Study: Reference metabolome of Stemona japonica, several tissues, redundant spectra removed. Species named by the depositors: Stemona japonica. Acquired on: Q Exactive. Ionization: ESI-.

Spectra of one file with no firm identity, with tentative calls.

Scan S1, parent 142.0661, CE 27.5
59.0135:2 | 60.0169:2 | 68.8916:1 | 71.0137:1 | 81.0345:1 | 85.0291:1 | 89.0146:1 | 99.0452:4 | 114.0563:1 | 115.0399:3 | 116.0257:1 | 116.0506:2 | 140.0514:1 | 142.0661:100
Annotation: Likely formula C10H9N ([M-H]-, ion C10H8N-).

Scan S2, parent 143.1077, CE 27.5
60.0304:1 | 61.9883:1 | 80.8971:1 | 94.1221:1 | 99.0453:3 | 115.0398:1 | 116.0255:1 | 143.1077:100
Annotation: Composition C8H15O2-; not identified further.

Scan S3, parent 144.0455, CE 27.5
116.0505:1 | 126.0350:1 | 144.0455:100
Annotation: Likely formula C9H7NO ([M-H]-, ion C9H6NO-). (p = 0.98).
Candidates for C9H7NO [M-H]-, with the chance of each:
  Indole-3-carboxaldehyde, O=Cc1c[nH]c2ccccc12 0.16
  Benzoylacetonitrile, N#CCC(=O)c1ccccc1 0.08
  something else 0.76
Peaks:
  116.0505 C8H6N- loss of CO
  144.0455 C9H6NO- (precursor)

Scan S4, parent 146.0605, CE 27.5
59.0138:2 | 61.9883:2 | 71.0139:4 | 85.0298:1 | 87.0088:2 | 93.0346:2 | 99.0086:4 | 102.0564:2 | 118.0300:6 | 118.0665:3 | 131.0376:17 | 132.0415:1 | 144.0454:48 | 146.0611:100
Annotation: Composition C9H8NO-; not identified further.

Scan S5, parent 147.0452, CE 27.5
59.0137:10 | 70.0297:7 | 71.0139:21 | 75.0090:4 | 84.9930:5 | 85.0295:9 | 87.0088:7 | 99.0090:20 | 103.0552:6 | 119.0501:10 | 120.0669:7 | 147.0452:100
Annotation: Composition C9H7O2-; not identified further.

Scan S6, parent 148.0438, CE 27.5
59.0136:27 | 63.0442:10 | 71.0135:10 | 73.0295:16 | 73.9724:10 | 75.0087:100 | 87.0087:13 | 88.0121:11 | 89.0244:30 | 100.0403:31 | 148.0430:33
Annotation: Likely formula C5H11NO2S ([M-H]-, ion C5H10NO2S-). Some main peaks are unassigned, so the spectrum may be mixed.

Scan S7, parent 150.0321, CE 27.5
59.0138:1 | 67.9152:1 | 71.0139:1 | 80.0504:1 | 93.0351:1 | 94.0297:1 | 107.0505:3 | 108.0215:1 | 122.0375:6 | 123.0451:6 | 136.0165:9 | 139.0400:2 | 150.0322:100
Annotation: Mass differences fit CO to 122.0375, C2H2O to 108.0215. Fragments with one fitting formula: 94.0297 C5H4NO-, 93.0351 C6H5O-, 71.0139 C3H3O2-, 59.0138 C2H3O2-.

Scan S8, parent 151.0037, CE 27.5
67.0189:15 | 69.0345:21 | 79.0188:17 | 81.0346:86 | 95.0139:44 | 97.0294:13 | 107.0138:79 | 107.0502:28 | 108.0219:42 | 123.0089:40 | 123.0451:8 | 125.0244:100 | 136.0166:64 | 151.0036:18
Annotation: Likely formula C7H4O4 ([M-H]-, ion C7H3O4-). Some main peaks are unassigned, so the spectrum may be mixed.

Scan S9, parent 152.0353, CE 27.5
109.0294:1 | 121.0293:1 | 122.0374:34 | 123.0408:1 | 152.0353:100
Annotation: Likely formula C7H7NO3 ([M-H]-, ion C7H6NO3-).

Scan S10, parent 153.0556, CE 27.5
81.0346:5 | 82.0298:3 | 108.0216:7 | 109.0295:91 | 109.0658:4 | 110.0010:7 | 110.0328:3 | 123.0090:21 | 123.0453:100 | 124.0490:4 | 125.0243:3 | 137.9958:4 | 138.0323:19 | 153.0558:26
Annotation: Tentatively Hydroxytyrosol, OCCc1ccc(O)c(O)c1 (C8H10O3, [M-H]-). Likely class: Phenols. (p = 0.65).
Candidates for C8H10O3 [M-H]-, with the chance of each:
  Hydroxytyrosol, OCCc1ccc(O)c(O)c1 0.65
  5-hydroxy-2-oxabicyclo[3.3.1]non-7-en-6-one, O=C1C=CC2CC1(O)CCO2 0.06
  4-hydroxy-4-(2-hydroxyethyl)cyclohexa-2,5-dien-1-one, O=C1C=CC(O)(CCO)C=C1 0.04
  something else 0.25
Peaks:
  81.0346 C5H5O- loss of C3H4O2
  109.0295 C6H5O2- loss of C2H4O
  123.0453 C7H7O2- loss of CH2O
  138.0323 C7H6O3-•
  153.0558 C8H9O3- (precursor)

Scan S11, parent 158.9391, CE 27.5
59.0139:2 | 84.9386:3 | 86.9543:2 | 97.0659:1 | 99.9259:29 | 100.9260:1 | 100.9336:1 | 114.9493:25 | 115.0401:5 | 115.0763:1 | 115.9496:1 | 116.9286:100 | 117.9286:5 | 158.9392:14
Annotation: Likely inorganic or metal-containing ion. (p = 0.80)

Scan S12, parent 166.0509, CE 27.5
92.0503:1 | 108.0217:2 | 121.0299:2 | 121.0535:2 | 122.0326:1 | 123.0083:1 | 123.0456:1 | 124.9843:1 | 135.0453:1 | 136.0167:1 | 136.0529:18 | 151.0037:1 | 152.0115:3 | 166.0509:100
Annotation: Likely formula C8H9NO3 ([M-H]-, ion C8H8NO3-).

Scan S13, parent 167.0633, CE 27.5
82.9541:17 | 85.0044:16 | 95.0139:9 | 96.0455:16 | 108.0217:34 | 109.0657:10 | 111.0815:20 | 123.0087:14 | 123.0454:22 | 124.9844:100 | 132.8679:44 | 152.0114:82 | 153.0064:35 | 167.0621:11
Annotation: Not annotated.

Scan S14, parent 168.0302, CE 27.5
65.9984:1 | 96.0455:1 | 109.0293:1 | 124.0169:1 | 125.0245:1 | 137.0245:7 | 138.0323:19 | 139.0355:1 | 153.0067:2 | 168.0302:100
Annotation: Likely formula C7H7NO4 ([M-H]-, ion C7H6NO4-).

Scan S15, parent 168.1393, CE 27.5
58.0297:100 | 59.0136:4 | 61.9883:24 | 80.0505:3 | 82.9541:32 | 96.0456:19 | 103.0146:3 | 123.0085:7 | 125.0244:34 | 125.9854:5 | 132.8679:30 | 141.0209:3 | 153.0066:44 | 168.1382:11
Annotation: Composition C10H18NO-; not identified further.
